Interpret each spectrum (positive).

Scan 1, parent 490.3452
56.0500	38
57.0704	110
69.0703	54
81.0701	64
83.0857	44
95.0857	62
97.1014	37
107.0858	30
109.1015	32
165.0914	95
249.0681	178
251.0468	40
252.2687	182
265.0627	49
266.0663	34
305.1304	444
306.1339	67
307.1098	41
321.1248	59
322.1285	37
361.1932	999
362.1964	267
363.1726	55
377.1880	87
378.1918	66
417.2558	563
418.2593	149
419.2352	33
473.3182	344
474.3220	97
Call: Best ion formula, uncertain: C29H49NO3P+. This scan alone may not settle the call. Estimated probability 0.77. RT = 6.0 min.
Possible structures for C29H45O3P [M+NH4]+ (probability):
- 0.29 bis(2,4-ditert-butylphenyl) methyl phosphite, COP(Oc1ccc(C(C)(C)C)cc1C(C)(C)C)Oc1ccc(C(C)(C)C)cc1C(C)(C)C
- 0.08 CC(C)(C)c1ccc(OP(C)(=O)Oc2ccc(C(C)(C)C)cc2C(C)(C)C)c(C(C)(C)C)c1
- 0.63 something else
Assigned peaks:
- 57.0704 = C4H9+
- 69.0703 = C5H9+
- 81.0701 = C6H9+
- 83.0857 = C6H11+
- 95.0857 = C7H11+
- 249.0681 = C13H14O3P+
- 252.2687 = C17H34N+
- 305.1304 = C17H22O3P+ (loss of C12H27N)
- 361.1932 = C21H30O3P+ (loss of C8H19N)
- 417.2558 = C25H38O3P+ (loss of C4H11N)
- 473.3182 = C29H46O3P+ (loss of NH3)

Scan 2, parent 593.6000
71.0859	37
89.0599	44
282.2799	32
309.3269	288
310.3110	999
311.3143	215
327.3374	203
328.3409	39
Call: Likely CCCCCCCCCCCCCCCCCC(=O)NCCNC(=O)CCCCCCCCCCCCCCCCC or a close isomer (C38H76N2O2, [M+H]+). Estimated probability 0.74. RT = 6.0 min.
Possible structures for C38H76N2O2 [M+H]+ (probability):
- 0.74 CCCCCCCCCCCCCCCCCC(=O)NCCNC(=O)CCCCCCCCCCCCCCCCC
- 0.26 something else
Assigned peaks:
- 309.3269 = C20H41N2+
- 310.3110 = C20H40NO+
- 327.3374 = C20H43N2O+

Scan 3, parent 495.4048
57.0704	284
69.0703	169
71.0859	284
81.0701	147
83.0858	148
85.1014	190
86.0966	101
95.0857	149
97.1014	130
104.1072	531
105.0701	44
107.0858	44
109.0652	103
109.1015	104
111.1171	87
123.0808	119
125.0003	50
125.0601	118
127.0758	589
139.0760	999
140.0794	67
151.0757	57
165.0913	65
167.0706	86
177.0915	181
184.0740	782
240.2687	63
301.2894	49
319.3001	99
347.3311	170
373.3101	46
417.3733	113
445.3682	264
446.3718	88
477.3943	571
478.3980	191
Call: Precursor loses H2O to 477.3943. Small ions: 139.0760 C8H11O2+, 127.0758 C7H11O2+, 125.0601 C7H9O2+, 123.0808 C8H11O+, 111.1171 C8H15+, 109.1015 C8H13+, 109.0652 C7H9O+, 104.1072 C5H14NO+, 97.1014 C7H13+, 95.0857 C7H11+, 86.0966 C5H12N+, 85.1014 C6H13+, 83.0858 C6H11+, 81.0701 C6H9+, 71.0859 C5H11+, 69.0703 C5H9+, 57.0704 C4H9+. Commonly read as 104.1072 (choline), though other structures fit. RT = 6.0 min

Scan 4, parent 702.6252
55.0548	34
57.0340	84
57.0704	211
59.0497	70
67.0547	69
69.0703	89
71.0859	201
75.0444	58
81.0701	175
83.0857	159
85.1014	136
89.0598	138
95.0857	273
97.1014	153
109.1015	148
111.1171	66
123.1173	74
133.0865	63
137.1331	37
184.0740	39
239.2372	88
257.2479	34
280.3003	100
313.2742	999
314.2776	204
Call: C41H84NO7+; most likely C41H80O7 as [M+NH4]+. No structure assigned. Estimated probability 0.72. RT = 6.1 min.
Assigned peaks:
- 57.0340 = C3H5O+
- 57.0704 = C4H9+
- 59.0497 = C3H7O+
- 67.0547 = C5H7+
- 69.0703 = C5H9+
- 71.0859 = C5H11+
- 75.0444 = C3H7O2+
- 81.0701 = C6H9+
- 83.0857 = C6H11+
- 85.1014 = C6H13+
- 95.0857 = C7H11+
- 97.1014 = C7H13+
- 109.1015 = C8H13+
- 111.1171 = C8H15+
- 123.1173 = C9H15+
- 239.2372 = C16H31O+
- 280.3003 = C19H38N+
- 313.2742 = C19H37O3+

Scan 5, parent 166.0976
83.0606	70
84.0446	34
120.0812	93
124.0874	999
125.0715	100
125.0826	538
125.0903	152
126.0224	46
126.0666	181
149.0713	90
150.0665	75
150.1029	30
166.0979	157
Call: C8H12N3O+; most likely C8H11N3O as [M+H]+. No structure assigned. Estimated probability 0.87. RT = 6.2 min.
Possible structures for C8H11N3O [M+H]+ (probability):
- 0.09 N-(2,5-dimethylpyrimidin-4-yl)acetamide, CC(=O)Nc1nc(C)ncc1C (in silico)
- 0.04 CC(=O)Nc1cnc(C)nc1C (in silico)
- 0.04 CC(=O)Nc1nc(C)cnc1C (in silico)
- 0.83 something else
Assigned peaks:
- 83.0606 = C4H7N2+ (loss of C4H5NO)
- 124.0874 = C6H10N3+ (loss of C2H2O)
- 125.0715 = C6H9N2O+ (loss of C2H3N)
- 126.0666 = C5H8N3O+ (loss of C3H4)
- 149.0713 = C8H9N2O+ (loss of NH3)
- 150.0665 = C7H8N3O+ (loss of CH4)
- 166.0979 = C8H12N3O+ (precursor)

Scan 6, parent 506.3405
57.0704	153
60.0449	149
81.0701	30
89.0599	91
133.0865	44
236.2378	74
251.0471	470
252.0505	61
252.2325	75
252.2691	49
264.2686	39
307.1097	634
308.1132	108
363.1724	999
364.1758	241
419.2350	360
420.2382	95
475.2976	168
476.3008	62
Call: Candidate ion formulas, none certain: C29H49NO4P+ (score 0.74, explains 79%). If C29H49NO4P+: fragment formulas: 475.2976 C28H44O4P+, 419.2350 C24H36O4P+, 363.1724 C20H28O4P+, 307.1097 C16H20O4P+, 252.2691 C17H34N+, 252.2325 C16H30NO+, 251.0471 C12H12O4P+, 236.2378 C16H30N+, 60.0449 C2H6NO+, 57.0704 C4H9+. Precursor loses CH5N to 475.2976. RT = 6.2 min

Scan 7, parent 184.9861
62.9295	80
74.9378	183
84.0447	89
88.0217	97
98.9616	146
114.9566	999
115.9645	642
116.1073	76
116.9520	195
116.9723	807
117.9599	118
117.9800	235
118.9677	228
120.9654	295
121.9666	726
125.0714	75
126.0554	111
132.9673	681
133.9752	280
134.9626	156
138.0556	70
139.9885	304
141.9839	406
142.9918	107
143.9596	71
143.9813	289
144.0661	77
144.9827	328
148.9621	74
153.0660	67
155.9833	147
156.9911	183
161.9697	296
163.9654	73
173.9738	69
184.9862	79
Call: Reads as inorganic or metal-containing ion. Estimated probability 0.80. RT = 6.1 min

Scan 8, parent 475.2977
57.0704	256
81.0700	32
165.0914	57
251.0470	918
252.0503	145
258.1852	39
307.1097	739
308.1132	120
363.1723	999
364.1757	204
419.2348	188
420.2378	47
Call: C28H44O4P+; most likely C28H43O4P as [M+H]+. No structure assigned. Estimated probability 0.89. RT = 6.1 min.
Possible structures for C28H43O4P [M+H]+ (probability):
- 0.30 bis(2,4-ditert-butylphenyl) hydrogen phosphate, CC(C)(C)c1ccc(OP(=O)(O)Oc2ccc(C(C)(C)C)cc2C(C)(C)C)c(C(C)(C)C)c1
- 0.07 bis(2,6-ditert-butylphenyl) hydrogen phosphate, CC(C)(C)c1cccc(C(C)(C)C)c1OP(=O)(O)Oc1c(C(C)(C)C)cccc1C(C)(C)C
- 0.04 CC(C)(C)CC(C)(C)c1ccc(OP(=O)(O)Oc2ccc(C(C)(C)CC(C)(C)C)cc2)cc1
- 0.03 bis(3,5-ditert-butylphenyl) hydrogen phosphate, CC(C)(C)c1cc(OP(=O)(O)Oc2cc(C(C)(C)C)cc(C(C)(C)C)c2)cc(C(C)(C)C)c1
- 0.56 something else
Assigned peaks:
- 57.0704 = C4H9+
- 251.0470 = C12H12O4P+
- 307.1097 = C16H20O4P+ (loss of C12H24)
- 363.1723 = C20H28O4P+ (loss of C8H16)
- 419.2348 = C24H36O4P+ (loss of C4H8)

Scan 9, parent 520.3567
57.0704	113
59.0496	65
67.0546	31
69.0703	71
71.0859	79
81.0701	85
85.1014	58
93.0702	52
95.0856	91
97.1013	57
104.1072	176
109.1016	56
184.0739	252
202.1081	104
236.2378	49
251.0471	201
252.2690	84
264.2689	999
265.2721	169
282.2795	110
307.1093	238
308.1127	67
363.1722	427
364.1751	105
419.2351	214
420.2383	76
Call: Candidate ion formulas, none certain: C30H51NO4P+ (score 0.69, explains 84%). If C30H51NO4P+: assigned ions: 419.2351 C24H36O4P+, 363.1722 C20H28O4P+, 307.1093 C16H20O4P+, 282.2795 C18H36NO+, 264.2689 C18H34N+, 252.2690 C17H34N+, 251.0471 C12H12O4P+, 236.2378 C16H30N+, 184.0739 C5H15NO4P+, 109.1016 C8H13+, 104.1072 C5H14NO+, 97.1013 C7H13+, 95.0856 C7H11+, 93.0702 C7H9+, 85.1014 C6H13+, 81.0701 C6H9+, 71.0859 C5H11+, 69.0703 C5H9+, 59.0496 C3H7O+, 57.0704 C4H9+. RT = 6.1 min

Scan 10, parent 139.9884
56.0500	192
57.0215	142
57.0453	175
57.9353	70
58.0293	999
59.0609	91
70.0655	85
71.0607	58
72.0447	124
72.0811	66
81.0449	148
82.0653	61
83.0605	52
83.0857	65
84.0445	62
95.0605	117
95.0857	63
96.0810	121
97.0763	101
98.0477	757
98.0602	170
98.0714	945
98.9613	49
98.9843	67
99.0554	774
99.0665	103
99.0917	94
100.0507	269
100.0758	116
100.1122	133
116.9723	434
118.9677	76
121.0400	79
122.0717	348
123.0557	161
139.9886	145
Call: Not annotated. RT = 6.2 min

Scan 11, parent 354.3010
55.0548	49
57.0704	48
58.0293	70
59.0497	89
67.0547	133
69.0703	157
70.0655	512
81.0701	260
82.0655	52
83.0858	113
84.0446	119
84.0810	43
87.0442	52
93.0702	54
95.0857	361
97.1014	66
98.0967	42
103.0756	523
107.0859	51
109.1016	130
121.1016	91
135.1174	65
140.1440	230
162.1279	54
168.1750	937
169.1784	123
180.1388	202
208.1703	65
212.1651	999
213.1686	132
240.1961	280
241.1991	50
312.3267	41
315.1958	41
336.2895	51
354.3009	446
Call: Composition C21H40NO3+; not identified further. This scan alone may not settle the call. Estimated probability 0.94. RT = 6.1 min.
Assigned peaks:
- 55.0548 = C4H7+
- 57.0704 = C4H9+
- 58.0293 = C2H4NO+
- 59.0497 = C3H7O+
- 67.0547 = C5H7+
- 69.0703 = C5H9+
- 70.0655 = C4H8N+
- 81.0701 = C6H9+
- 82.0655 = C5H8N+
- 83.0858 = C6H11+
- 84.0446 = C4H6NO+
- 84.0810 = C5H10N+
- 87.0442 = C4H7O2+
- 93.0702 = C7H9+
- 95.0857 = C7H11+
- 97.1014 = C7H13+
- 98.0967 = C6H12N+
- 103.0756 = C5H11O2+
- 107.0859 = C8H11+
- 109.1016 = C8H13+
- 121.1016 = C9H13+
- 135.1174 = C10H15+
- 140.1440 = C9H18N+
- 162.1279 = C11H16N+ (loss of C10H24O3)
- 168.1750 = C11H22N+ (loss of C10H18O3)
- 180.1388 = C11H18NO+ (loss of C10H22O2)
- 208.1703 = C13H22NO+ (loss of C8H18O2)
- 212.1651 = C12H22NO2+ (loss of C9H18O)
- 240.1961 = C14H26NO2+ (loss of C7H14O)
- 336.2895 = C21H38NO2+ (loss of H2O)
- 354.3009 = C21H40NO3+ (precursor)

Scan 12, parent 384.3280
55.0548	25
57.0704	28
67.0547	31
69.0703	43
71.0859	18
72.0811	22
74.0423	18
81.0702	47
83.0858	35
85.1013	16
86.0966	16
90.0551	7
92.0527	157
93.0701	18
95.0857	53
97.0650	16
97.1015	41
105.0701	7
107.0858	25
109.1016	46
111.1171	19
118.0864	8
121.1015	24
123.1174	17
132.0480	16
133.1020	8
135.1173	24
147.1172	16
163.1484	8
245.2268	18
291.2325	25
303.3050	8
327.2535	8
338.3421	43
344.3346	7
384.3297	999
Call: Small ions: 163.1484 C12H19+, 147.1172 C11H15+, 135.1173 C10H15+, 133.1020 C10H13+, 123.1174 C9H15+, 121.1015 C9H13+, 118.0864 C5H12NO2+, 111.1171 C8H15+, 109.1016 C8H13+, 107.0858 C8H11+, 97.1015 C7H13+, 97.0650 C6H9O+, 95.0857 C7H11+, 93.0701 C7H9+, 86.0966 C5H12N+, 85.1013 C6H13+, 83.0858 C6H11+, 81.0702 C6H9+, 72.0811 C4H10N+, 71.0859 C5H11+, 69.0703 C5H9+, 67.0547 C5H7+, 57.0704 C4H9+, 55.0548 C4H7+. RT = 6.0 min

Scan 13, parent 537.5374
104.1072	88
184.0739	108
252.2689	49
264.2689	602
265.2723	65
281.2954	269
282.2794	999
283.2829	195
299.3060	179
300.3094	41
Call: Best ion formula, uncertain: C34H69N2O2+. Estimated probability 0.63. RT = 5.9 min.
Possible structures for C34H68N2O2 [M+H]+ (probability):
- 0.33 N-[2-(hexadecanoylamino)ethyl]hexadecanamide, CCCCCCCCCCCCCCCC(=O)NCCNC(=O)CCCCCCCCCCCCCCC
- 0.04 N-(2-aminoethyl)-N-hexadecanoylhexadecanamide, CCCCCCCCCCCCCCCC(=O)N(CCN)C(=O)CCCCCCCCCCCCCCC
- 0.63 something else
Assigned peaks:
- 104.1072 = C5H14NO+
- 252.2689 = C17H34N+
- 264.2689 = C18H34N+
- 281.2954 = C18H37N2+
- 282.2794 = C18H36NO+
- 299.3060 = C18H39N2O+

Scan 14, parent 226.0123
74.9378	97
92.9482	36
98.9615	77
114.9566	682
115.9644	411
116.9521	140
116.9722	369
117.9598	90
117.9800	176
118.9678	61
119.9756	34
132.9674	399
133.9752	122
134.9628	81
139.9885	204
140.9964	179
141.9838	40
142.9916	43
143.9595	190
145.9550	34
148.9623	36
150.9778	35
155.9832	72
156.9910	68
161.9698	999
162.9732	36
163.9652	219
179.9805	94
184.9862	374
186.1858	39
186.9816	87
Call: Reads as inorganic or metal-containing ion. Estimated probability 0.80. RT = 6.0 min

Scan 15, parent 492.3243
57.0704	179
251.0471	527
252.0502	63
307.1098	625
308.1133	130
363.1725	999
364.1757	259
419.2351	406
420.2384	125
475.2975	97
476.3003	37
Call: [M+NH4]+ of C28H43O4P; best candidate, uncertain: bis(2,4-ditert-butylphenyl) hydrogen phosphate, CC(C)(C)c1ccc(OP(=O)(O)Oc2ccc(C(C)(C)C)cc2C(C)(C)C)c(C(C)(C)C)c1. Estimated probability 0.64. RT = 6.1 min.
Possible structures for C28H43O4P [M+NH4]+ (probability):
- 0.64 bis(2,4-ditert-butylphenyl) hydrogen phosphate, CC(C)(C)c1ccc(OP(=O)(O)Oc2ccc(C(C)(C)C)cc2C(C)(C)C)c(C(C)(C)C)c1
- 0.04 bis(2,6-ditert-butylphenyl) hydrogen phosphate, CC(C)(C)c1cccc(C(C)(C)C)c1OP(=O)(O)Oc1c(C(C)(C)C)cccc1C(C)(C)C
- 0.03 bis(3,5-ditert-butylphenyl) hydrogen phosphate, CC(C)(C)c1cc(OP(=O)(O)Oc2cc(C(C)(C)C)cc(C(C)(C)C)c2)cc(C(C)(C)C)c1
- 0.29 something else
Assigned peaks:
- 57.0704 = C4H9+
- 251.0471 = C12H12O4P+
- 307.1098 = C16H20O4P+ (loss of C12H27N)
- 363.1725 = C20H28O4P+ (loss of C8H19N)
- 419.2351 = C24H36O4P+ (loss of C4H11N)
- 475.2975 = C28H44O4P+ (loss of NH3)

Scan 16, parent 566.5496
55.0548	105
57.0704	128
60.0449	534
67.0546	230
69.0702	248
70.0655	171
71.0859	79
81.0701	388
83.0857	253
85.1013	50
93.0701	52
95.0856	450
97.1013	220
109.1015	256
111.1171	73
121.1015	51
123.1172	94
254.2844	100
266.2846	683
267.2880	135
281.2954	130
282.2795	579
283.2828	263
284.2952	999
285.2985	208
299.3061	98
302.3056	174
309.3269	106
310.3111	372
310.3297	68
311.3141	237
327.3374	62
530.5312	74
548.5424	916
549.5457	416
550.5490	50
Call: Best ion formula, uncertain: C36H72NO3+. Estimated probability 0.82. RT = 6.1 min.
Assigned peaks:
- 55.0548 = C4H7+
- 57.0704 = C4H9+
- 60.0449 = C2H6NO+
- 67.0546 = C5H7+
- 69.0702 = C5H9+
- 70.0655 = C4H8N+
- 71.0859 = C5H11+
- 81.0701 = C6H9+
- 83.0857 = C6H11+
- 85.1013 = C6H13+
- 93.0701 = C7H9+
- 95.0856 = C7H11+
- 97.1013 = C7H13+
- 109.1015 = C8H13+
- 111.1171 = C8H15+
- 121.1015 = C9H13+
- 123.1172 = C9H15+
- 254.2844 = C17H36N+
- 266.2846 = C18H36N+
- 282.2795 = C18H36NO+
- 284.2952 = C18H38NO+
- 302.3056 = C18H40NO2+
- 310.3111 = C20H40NO+
- 530.5312 = C36H68NO+ (loss of 2 H2O)
- 548.5424 = C36H70NO2+ (loss of H2O)

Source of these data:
Organism or sample type: Mus musculus
MS platform: Q-Exactive
Material: feces
Title: assorted dataset
Repository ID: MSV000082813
